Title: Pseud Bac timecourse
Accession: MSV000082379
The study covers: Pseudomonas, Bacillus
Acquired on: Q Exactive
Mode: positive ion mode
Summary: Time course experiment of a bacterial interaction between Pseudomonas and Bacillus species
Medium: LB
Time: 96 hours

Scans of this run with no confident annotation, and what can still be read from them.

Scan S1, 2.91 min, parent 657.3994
{98.060, 4} "C5H8NO+"; {126.055, 7} "C6H8NO2+";
{166.086, 2}; {169.134, 4};
{171.149, 9} "C9H19N2O+"; {195.112, 4};
{197.128, 6} "C10H17N2O2+"; {199.144, 12} "C10H19N2O2+";
{263.139, 60} "C14H19N2O3+"; {296.196, 2};
{360.192, 100} "C19H26N3O4+"; {459.260, 6} "C24H35N4O5+"
Which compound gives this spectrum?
[M+H]+ of C34H52N6O7; probably CC(C)C(N)C(=O)NC(C(=O)NC(C(=O)N1CCCC1C(=O)N1CCCC1C(=O)NC(Cc1ccccc1)C(=O)O)C(C)C)C(C)C or a near isomer. Class: Polypeptides. Estimated probability 0.72.
Chance of each structure for C34H52N6O7 [M+H]+: CC(C)C(N)C(=O)NC(C(=O)NC(C(=O)N1CCCC1C(=O)N1CCCC1C(=O)NC(Cc1ccccc1)C(=O)O)C(C)C)C(C)C, p=0.72; other, p=0.28

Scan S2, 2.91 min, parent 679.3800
{94.049, 1}; {109.023, 1};
{138.053, 1}; {156.154, 1};
{183.132, 1}; {207.756, 1};
{217.133, 1} "C13H17N2O+"; {235.106, 2} "C10H16N2NaO3+";
{245.127, 1}; {292.199, 3} "C14H27N3NaO2+";
{338.205, 3} "C15H29N3NaO4+"; {382.174, 2} "C19H25N3NaO4+";
{435.258, 11}; {478.926, 1};
{532.310, 35} "C25H43N5NaO6+"; {591.338, 1};
{679.380, 100} "precursor"
Annotation?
[M+Na]+ of C34H52N6O7; probably CC(C)C(N)C(=O)NC(C(=O)NC(C(=O)N1CCCC1C(=O)N1CCCC1C(=O)NC(Cc1ccccc1)C(=O)O)C(C)C)C(C)C or a near isomer. Estimated probability 0.76.
Chance of each structure for C34H52N6O7 [M+Na]+: CC(C)C(N)C(=O)NC(C(=O)NC(C(=O)N1CCCC1C(=O)N1CCCC1C(=O)NC(Cc1ccccc1)C(=O)O)C(C)C)C(C)C, p=0.76; other, p=0.24

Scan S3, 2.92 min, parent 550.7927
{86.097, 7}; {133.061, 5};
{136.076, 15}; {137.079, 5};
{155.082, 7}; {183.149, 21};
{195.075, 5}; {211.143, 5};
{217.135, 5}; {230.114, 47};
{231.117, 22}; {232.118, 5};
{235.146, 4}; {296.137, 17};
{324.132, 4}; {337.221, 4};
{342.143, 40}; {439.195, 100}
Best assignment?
By mass alone: 155.082 C7H11N2O2+, 136.076 C8H10NO+, 86.097 C5H12N+. Commonly read as 136.076 (tyrosine immonium), though other structures fit. No formula scored well. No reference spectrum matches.

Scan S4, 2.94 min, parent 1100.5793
{120.081, 8} "C8H10N+"; {127.087, 9} "C6H11N2O+";
{136.076, 24} "C8H10NO+"; {155.082, 88} "C7H11N2O2+";
{183.149, 100} "C10H19N2O+"; {211.144, 7} "C11H19N2O2+";
{213.088, 9}; {217.134, 46} "C13H17N2O+";
{230.114, 69} "C9H16N3O4+"; {235.144, 19} "C13H19N2O2+";
{240.171, 21} "C12H22N3O2+"; {245.128, 26} "C14H17N2O2+";
{252.134, 49} "C12H18N3O3+"; {263.139, 22} "C14H19N2O3+";
{337.223, 95}; {365.219, 42};
{594.325, 49}; {838.447, 8}
Identity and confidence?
[M+H]+ of C55H77N11O13; a weak lead is CCC(C)C(NC(=O)C1CCCN1C(=O)CNC(=O)C1CCCN1C(=O)C(Cc1ccccc1)NC(=O)C1CCCN1C(=O)C(Cc1ccc(O)cc1)NC(=O)C(N)C(C)C)C(=O)N1CCCC1C(=O)NC(CC(N)=O)C(=O)O or something close to it. Estimated probability 0.51.
Chance of each structure for C55H77N11O13 [M+H]+: CCC(C)C(NC(=O)C1CCCN1C(=O)CNC(=O)C1CCCN1C(=O)C(Cc1ccccc1)NC(=O)C1CCCN1C(=O)C(Cc1ccc(O)cc1)NC(=O)C(N)C(C)C)C(=O)N1CCCC1C(=O)NC(CC(N)=O)C(=O)O, p=0.20; other, p=0.80

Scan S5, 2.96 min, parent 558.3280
{98.060, 2}; {116.071, 13} "C5H10NO2+";
{120.080, 8} "C8H10N+"; {126.055, 2};
{171.149, 5} "C9H19N2O+"; {195.113, 3};
{217.134, 41} "C13H17N2O+"; {245.128, 27} "C14H17N2O2+";
{263.111, 2}; {263.139, 58} "C14H19N2O3+";
{360.192, 100} "C19H26N3O4+"; {558.331, 4} "precursor"
Best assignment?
[M+H]+ of C29H43N5O6; a weak lead is CC(C)C(N)C(=O)NC(C(=O)N1CCCC1C(=O)N1CCCC1C(=O)NC(Cc1ccccc1)C(=O)O)C(C)C or something close to it. Estimated probability 0.51.
Chance of each structure for C29H43N5O6 [M+H]+: CC(C)C(N)C(=O)NC(C(=O)N1CCCC1C(=O)N1CCCC1C(=O)NC(Cc1ccccc1)C(=O)O)C(C)C, p=0.28; other, p=0.72

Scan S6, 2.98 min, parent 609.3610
{115.086, 3}; {183.076, 7} "C8H11N2O3+";
{183.149, 43} "C10H19N2O+"; {211.144, 3};
{231.170, 4} "C11H23N2O3+"; {238.118, 4} "C11H16N3O3+";
{266.113, 46} "C12H16N3O4+"; {351.203, 100};
{379.198, 51} "C18H27N4O5+"; {450.271, 15} "C22H36N5O5+";
{478.266, 16} "C23H36N5O6+"
What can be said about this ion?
C29H49N6O8+; most likely C29H48N6O8 as [M+H]+. No structure assigned. Estimated probability 0.86.

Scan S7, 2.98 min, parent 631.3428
{305.124, 1}; {306.106, 14};
{350.205, 1}; {373.185, 9};
{400.196, 1}; {401.181, 1};
{419.190, 25}; {463.288, 1};
{472.253, 11} "C22H35N5NaO5+"; {500.248, 2} "C23H35N5NaO6+";
{518.258, 30} "C23H37N5NaO7+"; {631.343, 100} "precursor"
Annotation?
C29H48N6NaO8+; most likely C29H48N6O8 as [M+Na]+. No structure assigned. Estimated probability 0.82.

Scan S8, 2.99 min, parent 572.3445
{98.059, 18}; {120.079, 27};
{126.053, 18} "C4H6N4O+•"; {167.118, 3};
{169.134, 66} "C9H17N2O+"; {195.113, 8} "C10H15N2O2+";
{197.128, 58} "C10H17N2O2+"; {217.134, 40} "C13H17N2O+";
{245.128, 30} "C14H17N2O2+"; {263.139, 6} "C14H19N2O3+";
{279.170, 19} "C15H23N2O3+"; {294.181, 6} "C15H24N3O3+";
{342.181, 5} "C19H24N3O3+"; {360.191, 8} "C19H26N3O4+";
{376.223, 34} "C20H30N3O4+"; {441.250, 6} "C24H33N4O4+";
{473.276, 100} "C25H37N4O5+"; {572.345, 24} "precursor"
What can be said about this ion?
[M+H]+ of C30H45N5O6; a weak lead is CC(C)CC(NC(=O)C(Cc1ccccc1)NC(=O)C1CCCN1C(=O)C1CCCN1C(=O)C(N)C(C)C)C(=O)O or something close to it. Class: Polypeptides. Estimated probability 0.57.
Chance of each structure for C30H45N5O6 [M+H]+: CC(C)CC(NC(=O)C(Cc1ccccc1)NC(=O)C1CCCN1C(=O)C1CCCN1C(=O)C(N)C(C)C)C(=O)O, p=0.57; CCC(C)C(NC(=O)C(Cc1ccccc1)NC(=O)C1CCCN1C(=O)C1CCCN1C(=O)C(N)C(C)C)C(=O)O (in silico), p=0.05; other, p=0.38
